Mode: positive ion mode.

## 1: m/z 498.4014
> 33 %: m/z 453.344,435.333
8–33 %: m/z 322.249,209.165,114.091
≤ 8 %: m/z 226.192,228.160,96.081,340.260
Neutral losses: C2H7N to 453.344. Fragments with one fitting formula: 114.091 C6H12NO+, 96.081 C6H10N+. tR 4.4 min.

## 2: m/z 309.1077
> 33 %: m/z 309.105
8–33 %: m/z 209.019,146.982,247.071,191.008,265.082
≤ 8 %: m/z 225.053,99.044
Tentative formulas, best first: C10H23NaO7P+ 0.58. Top candidate: [M+Na]+ of C10H23O7P. If C10H23NaO7P+: fragment formulas: 265.082 C8H19NaO6P+, 247.071 C8H17NaO5P+, 225.053 C7H14O6P+, 209.019 C4H11NaO6P+, 191.008 C4H9NaO5P+, 146.982 C2H5NaO4P+, 99.044 C5H7O2+. tR 4.6 min.

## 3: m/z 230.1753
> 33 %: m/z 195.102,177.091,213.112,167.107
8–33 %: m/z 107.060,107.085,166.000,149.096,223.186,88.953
The ion is C12H24NO3+. This scan alone may not settle the call. tR 4.6 min.

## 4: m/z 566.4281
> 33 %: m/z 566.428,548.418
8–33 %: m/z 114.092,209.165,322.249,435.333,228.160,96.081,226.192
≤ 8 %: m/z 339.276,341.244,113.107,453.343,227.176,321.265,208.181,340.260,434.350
Ion formula probably C30H56N5O5+. Estimated probability 0.87. tR 4.9 min.
Assigned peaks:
  96.081 C6H10N+
  113.107 C6H13N2+
  114.092 C6H12NO+
  208.181 C12H22N3+
  209.165 C12H21N2O+
  226.192 C12H24N3O+
  227.176 C12H23N2O2+
  228.160 C12H22NO3+
  322.249 C18H32N3O2+
  339.276 C18H35N4O2+
  341.244 C18H33N2O4+
  435.333 C24H43N4O3+ (loss of C6H13NO2)
  453.343 C24H45N4O4+ (loss of C6H11NO)
  548.418 C30H54N5O4+ (loss of H2O)
  566.428 C30H56N5O5+ precursor

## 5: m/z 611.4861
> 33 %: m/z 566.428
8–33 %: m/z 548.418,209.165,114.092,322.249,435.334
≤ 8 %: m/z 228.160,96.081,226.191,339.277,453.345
Neutral losses: C2H7N to 566.428. Fragments with one fitting formula: 114.092 C6H12NO+, 96.081 C6H10N+. tR 4.9 min.

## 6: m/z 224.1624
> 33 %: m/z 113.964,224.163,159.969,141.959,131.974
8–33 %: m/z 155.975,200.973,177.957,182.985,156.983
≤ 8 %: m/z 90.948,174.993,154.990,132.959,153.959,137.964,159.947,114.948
Reads as inorganic or metal-containing ion. Estimated probability 0.80. tR 6.0 min.

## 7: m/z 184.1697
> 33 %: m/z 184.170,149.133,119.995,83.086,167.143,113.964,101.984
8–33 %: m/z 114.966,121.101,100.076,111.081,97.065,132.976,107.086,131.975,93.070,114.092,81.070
Ion formula probably C11H22NO+. This spectrum alone may not be enough to confirm it. Estimated probability 0.84. tR 6.6 min.
Assigned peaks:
  81.070 C6H9+ (loss of C5H13NO)
  83.086 C6H11+ (loss of C5H11NO)
  93.070 C7H9+ (loss of C4H13NO)
  97.065 C6H9O+ (loss of C5H13N)
  100.076 C5H10NO+ (loss of C6H12)
  107.086 C8H11+ (loss of C3H11NO)
  111.081 C7H11O+ (loss of C4H11N)
  114.092 C6H12NO+ (loss of C5H10)
  121.101 C9H13+ (loss of C2H9NO)
  149.133 C11H17+ (loss of H2O + NH3)
  167.143 C11H19O+ (loss of NH3)
  184.170 C11H22NO+ precursor
Chance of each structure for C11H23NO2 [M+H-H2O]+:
  3-hydroxyundecanamide, CCCCCCCCC(O)CC(N)=O: 13%
  something else: 87%

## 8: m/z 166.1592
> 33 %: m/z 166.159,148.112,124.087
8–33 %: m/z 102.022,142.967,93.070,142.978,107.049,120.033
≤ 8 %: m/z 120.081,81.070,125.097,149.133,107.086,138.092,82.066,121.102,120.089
The ion is C11H20N+. Another ion of the same compound would help confirm this. tR 6.6 min.

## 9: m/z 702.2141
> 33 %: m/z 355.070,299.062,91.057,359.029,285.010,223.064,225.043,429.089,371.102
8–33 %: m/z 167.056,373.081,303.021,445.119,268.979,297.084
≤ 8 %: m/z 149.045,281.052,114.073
Reads as siloxane background ion. Estimated probability 0.95. tR 11.0 min.

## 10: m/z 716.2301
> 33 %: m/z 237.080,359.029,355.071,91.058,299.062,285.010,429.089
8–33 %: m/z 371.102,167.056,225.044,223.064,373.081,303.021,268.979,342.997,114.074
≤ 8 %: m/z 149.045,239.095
Reads as siloxane background ion. Estimated probability 0.95. tR 11.3 min.

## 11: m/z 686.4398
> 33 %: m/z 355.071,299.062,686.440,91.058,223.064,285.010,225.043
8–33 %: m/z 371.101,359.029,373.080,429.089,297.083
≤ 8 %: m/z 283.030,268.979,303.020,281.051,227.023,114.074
Reads as siloxane background ion. Estimated probability 0.95. tR 11.3 min.

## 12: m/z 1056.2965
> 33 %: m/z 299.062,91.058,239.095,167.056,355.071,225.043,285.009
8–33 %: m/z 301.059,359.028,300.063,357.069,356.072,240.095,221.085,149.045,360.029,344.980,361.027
Reads as siloxane background ion. Estimated probability 0.95. tR 12.3 min.

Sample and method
Source given for the study: environmental samples
Instrument: Q Exactive
Material: aerosol filter extract
Data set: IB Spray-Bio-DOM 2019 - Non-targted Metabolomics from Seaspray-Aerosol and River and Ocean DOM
